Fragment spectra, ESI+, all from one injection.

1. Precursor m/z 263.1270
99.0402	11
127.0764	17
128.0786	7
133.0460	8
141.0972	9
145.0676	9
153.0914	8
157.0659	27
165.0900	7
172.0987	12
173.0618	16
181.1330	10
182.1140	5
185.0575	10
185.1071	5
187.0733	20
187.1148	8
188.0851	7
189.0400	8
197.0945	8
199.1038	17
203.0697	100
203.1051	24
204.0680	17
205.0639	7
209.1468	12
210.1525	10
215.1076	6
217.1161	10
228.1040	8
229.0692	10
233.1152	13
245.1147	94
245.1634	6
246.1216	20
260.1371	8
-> C15H19O4+; most likely C15H18O4 as [M+H]+. No structure assigned. tR 153 s.

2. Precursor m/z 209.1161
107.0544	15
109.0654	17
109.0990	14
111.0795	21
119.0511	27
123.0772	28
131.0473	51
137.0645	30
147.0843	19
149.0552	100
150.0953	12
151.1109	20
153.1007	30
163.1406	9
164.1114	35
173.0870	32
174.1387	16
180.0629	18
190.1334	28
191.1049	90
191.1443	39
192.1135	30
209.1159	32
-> Best ion formula, uncertain: C12H17O3+. Possibly formed in the source. Some main peaks are unassigned, so the spectrum may be mixed. tR 153 s.

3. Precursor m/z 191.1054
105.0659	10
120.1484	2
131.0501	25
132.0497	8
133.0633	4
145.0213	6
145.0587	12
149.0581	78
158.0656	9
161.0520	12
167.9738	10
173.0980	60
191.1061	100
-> Ion formula C12H15O2+; adduct and structure open. A better scan would help confirm this. tR 152 s.

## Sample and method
Sample origin: Homo sapiens
MS platform: maXis
Preparation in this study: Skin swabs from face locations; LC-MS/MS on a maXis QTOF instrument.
Run details: treatment: Colgate facial cleanser; material: facial skin swab; time: day 1, 8 hours after first use
Study: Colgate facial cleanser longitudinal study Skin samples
